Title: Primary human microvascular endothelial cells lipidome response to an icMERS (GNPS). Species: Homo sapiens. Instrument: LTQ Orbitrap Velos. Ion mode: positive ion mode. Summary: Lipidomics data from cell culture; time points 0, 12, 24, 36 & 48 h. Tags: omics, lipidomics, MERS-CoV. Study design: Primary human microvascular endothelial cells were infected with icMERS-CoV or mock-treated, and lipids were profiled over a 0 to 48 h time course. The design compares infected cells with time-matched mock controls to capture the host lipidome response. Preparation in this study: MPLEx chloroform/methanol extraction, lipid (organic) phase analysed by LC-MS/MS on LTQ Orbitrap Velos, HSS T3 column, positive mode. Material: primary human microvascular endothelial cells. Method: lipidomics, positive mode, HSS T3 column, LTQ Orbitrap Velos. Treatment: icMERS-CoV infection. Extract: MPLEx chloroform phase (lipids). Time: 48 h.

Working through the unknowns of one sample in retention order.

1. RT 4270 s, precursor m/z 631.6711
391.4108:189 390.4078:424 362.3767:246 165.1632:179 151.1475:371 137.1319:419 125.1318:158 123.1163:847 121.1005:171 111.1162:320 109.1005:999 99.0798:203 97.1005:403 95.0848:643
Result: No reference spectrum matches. No confident formula. Fragments with one fitting formula: 165.1632 C12H21+, 151.1475 C11H19+, 137.1319 C10H17+, 125.1318 C9H17+, 123.1163 C9H15+, 121.1005 C9H13+, 111.1162 C8H15+, 109.1005 C8H13+, 97.1005 C7H13+, 95.0848 C7H11+.

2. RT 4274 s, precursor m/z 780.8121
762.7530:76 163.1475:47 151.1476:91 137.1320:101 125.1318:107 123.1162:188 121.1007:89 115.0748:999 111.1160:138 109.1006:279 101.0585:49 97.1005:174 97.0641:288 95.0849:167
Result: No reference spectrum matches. No confident formula. Fragments with one fitting formula: 151.1476 C11H19+, 137.1320 C10H17+, 125.1318 C9H17+, 123.1162 C9H15+, 121.1007 C9H13+, 111.1160 C8H15+, 109.1006 C8H13+, 97.1005 C7H13+, 95.0849 C7H11+.

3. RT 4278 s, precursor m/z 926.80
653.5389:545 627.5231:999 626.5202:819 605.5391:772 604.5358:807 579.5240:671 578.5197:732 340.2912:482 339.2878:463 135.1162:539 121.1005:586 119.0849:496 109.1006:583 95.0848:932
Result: Tentative composition C59H106NO6+. What was isolated is the M+2 isotope of that ion. (p = 0.52)

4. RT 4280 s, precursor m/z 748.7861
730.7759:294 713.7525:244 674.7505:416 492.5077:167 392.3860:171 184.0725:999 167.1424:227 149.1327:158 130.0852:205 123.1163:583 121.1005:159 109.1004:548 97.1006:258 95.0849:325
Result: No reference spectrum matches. No confident formula. Fragments with one fitting formula: 149.1327 C11H17+, 123.1163 C9H15+, 121.1005 C9H13+, 109.1004 C8H13+, 97.1006 C7H13+, 95.0849 C7H11+.

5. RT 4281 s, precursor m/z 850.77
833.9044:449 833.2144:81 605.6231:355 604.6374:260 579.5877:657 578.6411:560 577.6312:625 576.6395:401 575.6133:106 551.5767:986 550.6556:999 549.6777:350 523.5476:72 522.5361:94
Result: Tentative composition C53H102NO6+. What was isolated is the M+2 isotope of that ion.

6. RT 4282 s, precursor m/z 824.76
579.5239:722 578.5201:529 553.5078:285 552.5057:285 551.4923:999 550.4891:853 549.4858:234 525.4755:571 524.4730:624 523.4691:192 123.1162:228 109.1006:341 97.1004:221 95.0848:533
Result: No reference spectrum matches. No confident formula. Fragments with one fitting formula: 123.1162 C9H15+, 109.1006 C8H13+, 97.1004 C7H13+, 95.0848 C7H11+.

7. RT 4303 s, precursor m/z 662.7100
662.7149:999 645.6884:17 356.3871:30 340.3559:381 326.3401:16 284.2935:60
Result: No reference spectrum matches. No confident formula.

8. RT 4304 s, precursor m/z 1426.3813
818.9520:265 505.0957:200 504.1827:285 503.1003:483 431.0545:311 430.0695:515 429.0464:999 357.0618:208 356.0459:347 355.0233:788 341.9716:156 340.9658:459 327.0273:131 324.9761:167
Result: Likely siloxane background ion. This scan alone may not settle the call. (p = 0.93)

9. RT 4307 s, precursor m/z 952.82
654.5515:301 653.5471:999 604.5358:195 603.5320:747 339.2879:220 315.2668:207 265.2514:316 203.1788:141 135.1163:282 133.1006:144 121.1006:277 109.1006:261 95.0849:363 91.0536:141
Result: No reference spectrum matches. No confident formula. Fragments with one fitting formula: 135.1163 C10H15+, 133.1006 C10H13+, 121.1006 C9H13+, 109.1006 C8H13+, 95.0849 C7H11+, 91.0536 C7H7+.

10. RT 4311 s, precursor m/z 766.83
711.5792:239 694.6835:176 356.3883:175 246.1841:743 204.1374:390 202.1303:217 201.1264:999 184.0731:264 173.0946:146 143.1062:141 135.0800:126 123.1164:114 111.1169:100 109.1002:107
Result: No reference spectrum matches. No confident formula. Fragments with one fitting formula: 123.1164 C9H15+, 111.1169 C8H15+, 109.1002 C8H13+.

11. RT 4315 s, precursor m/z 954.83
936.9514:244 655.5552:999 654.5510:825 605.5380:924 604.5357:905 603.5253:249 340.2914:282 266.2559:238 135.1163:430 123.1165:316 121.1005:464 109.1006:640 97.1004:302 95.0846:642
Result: Tentative composition C61H110NO6+. Class: Glycerolipids. What was isolated is the M+2 isotope of that ion. (p = 0.87)

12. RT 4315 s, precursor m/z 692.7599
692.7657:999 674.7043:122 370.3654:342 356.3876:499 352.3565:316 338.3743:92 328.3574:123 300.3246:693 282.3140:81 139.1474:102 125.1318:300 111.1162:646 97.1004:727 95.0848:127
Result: Likely inorganic or metal-containing ion. This scan alone may not settle the call. (p = 0.77)

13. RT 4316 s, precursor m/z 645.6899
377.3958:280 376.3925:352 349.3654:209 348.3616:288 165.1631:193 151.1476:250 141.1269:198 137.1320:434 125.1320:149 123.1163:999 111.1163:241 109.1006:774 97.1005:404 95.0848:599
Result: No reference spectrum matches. No confident formula. Fragments with one fitting formula: 165.1631 C12H21+, 151.1476 C11H19+, 137.1320 C10H17+, 125.1320 C9H17+, 123.1163 C9H15+, 111.1163 C8H15+, 109.1006 C8H13+, 97.1005 C7H13+, 95.0848 C7H11+.

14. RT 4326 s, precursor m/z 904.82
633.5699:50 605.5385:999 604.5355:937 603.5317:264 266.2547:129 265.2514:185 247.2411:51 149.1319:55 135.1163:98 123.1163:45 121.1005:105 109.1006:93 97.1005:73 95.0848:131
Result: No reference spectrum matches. No confident formula. Fragments with one fitting formula: 149.1319 C11H17+, 135.1163 C10H15+, 121.1005 C9H13+, 109.1006 C8H13+, 97.1005 C7H13+, 95.0848 C7H11+.

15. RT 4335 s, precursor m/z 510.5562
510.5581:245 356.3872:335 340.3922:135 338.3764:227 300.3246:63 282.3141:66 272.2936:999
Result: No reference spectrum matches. No confident formula.

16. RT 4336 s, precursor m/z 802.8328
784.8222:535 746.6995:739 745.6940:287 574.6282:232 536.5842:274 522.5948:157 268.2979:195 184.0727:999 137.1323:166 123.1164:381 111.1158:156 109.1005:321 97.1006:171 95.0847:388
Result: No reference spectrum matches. No confident formula. Fragments with one fitting formula: 137.1323 C10H17+, 123.1164 C9H15+, 111.1158 C8H15+, 109.1005 C8H13+, 97.1006 C7H13+, 95.0847 C7H11+.

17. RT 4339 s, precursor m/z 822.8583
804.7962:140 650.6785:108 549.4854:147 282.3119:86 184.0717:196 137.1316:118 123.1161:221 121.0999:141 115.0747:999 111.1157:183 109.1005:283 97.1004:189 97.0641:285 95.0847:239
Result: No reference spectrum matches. No confident formula. Fragments with one fitting formula: 137.1316 C10H17+, 123.1161 C9H15+, 121.0999 C9H13+, 111.1157 C8H15+, 109.1005 C8H13+, 97.1004 C7H13+, 95.0847 C7H11+.

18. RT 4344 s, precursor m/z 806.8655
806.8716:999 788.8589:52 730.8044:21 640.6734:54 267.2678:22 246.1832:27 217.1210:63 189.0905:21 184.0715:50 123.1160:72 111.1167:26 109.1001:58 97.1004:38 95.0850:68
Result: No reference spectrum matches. No confident formula. Fragments with one fitting formula: 123.1160 C9H15+, 111.1167 C8H15+, 109.1001 C8H13+, 97.1004 C7H13+, 95.0850 C7H11+.

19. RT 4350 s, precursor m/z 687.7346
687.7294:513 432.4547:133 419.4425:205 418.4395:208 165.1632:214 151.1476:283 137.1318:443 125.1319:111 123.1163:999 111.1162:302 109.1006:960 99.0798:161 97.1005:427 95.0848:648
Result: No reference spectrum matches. No confident formula. Fragments with one fitting formula: 165.1632 C12H21+, 151.1476 C11H19+, 137.1318 C10H17+, 125.1319 C9H17+, 123.1163 C9H15+, 111.1162 C8H15+, 109.1006 C8H13+, 97.1005 C7H13+, 95.0848 C7H11+.

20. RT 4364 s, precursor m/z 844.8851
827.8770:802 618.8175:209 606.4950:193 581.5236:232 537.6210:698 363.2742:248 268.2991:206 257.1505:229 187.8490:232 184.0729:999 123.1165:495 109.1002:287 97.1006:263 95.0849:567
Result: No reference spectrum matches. No confident formula. Fragments with one fitting formula: 123.1165 C9H15+, 109.1002 C8H13+, 97.1006 C7H13+, 95.0849 C7H11+.

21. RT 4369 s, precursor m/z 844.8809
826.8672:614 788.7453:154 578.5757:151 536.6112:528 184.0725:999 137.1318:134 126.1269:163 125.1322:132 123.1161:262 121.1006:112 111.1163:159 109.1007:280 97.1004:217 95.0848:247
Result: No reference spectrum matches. No confident formula. Fragments with one fitting formula: 137.1318 C10H17+, 126.1269 C8H16N+, 125.1322 C9H17+, 123.1161 C9H15+, 121.1006 C9H13+, 111.1163 C8H15+, 109.1007 C8H13+, 97.1004 C7H13+, 95.0848 C7H11+.

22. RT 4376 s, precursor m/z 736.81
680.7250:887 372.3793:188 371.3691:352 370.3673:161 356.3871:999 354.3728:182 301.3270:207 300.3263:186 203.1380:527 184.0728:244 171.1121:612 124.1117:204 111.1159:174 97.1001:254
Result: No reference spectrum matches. No confident formula. Fragments with one fitting formula: 124.1117 C8H14N+, 111.1159 C8H15+, 97.1001 C7H13+.

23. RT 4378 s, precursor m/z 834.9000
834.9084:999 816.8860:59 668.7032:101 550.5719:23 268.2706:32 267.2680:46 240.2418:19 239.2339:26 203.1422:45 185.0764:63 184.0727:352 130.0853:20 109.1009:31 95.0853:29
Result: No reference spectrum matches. No confident formula. Fragments with one fitting formula: 109.1009 C8H13+, 95.0853 C7H11+.

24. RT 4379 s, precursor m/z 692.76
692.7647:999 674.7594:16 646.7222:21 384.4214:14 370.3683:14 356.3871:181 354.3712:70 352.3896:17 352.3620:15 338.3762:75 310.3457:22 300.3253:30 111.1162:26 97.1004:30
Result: Likely inorganic or metal-containing ion. This scan alone may not settle the call. (p = 0.76)

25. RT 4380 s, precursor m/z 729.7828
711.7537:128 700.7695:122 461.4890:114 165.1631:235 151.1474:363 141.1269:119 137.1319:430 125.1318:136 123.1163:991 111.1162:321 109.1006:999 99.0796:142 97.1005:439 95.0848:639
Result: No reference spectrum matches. No confident formula. Fragments with one fitting formula: 165.1631 C12H21+, 151.1474 C11H19+, 137.1319 C10H17+, 125.1318 C9H17+, 123.1163 C9H15+, 111.1162 C8H15+, 109.1006 C8H13+, 97.1005 C7H13+, 95.0848 C7H11+.

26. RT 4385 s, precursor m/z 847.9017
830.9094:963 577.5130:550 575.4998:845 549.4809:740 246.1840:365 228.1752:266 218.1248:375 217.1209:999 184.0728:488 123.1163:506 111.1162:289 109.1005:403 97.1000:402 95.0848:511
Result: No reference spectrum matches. No confident formula. Fragments with one fitting formula: 123.1163 C9H15+, 111.1162 C8H15+, 109.1005 C8H13+, 97.1000 C7H13+, 95.0848 C7H11+.

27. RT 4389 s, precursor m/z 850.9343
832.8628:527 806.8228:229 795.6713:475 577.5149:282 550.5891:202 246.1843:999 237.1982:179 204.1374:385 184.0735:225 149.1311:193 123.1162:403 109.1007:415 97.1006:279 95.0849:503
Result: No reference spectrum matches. No confident formula. Fragments with one fitting formula: 149.1311 C11H17+, 123.1162 C9H15+, 109.1007 C8H13+, 97.1006 C7H13+, 95.0849 C7H11+.

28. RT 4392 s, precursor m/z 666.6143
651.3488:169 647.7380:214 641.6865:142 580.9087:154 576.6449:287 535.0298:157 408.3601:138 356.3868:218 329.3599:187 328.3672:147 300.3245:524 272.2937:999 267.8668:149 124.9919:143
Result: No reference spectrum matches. No confident formula.

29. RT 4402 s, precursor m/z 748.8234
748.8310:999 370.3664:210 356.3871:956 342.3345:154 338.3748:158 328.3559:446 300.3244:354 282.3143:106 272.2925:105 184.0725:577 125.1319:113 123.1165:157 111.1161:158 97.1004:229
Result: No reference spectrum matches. No confident formula. Fragments with one fitting formula: 125.1319 C9H17+, 123.1165 C9H15+, 111.1161 C8H15+, 97.1004 C7H13+.
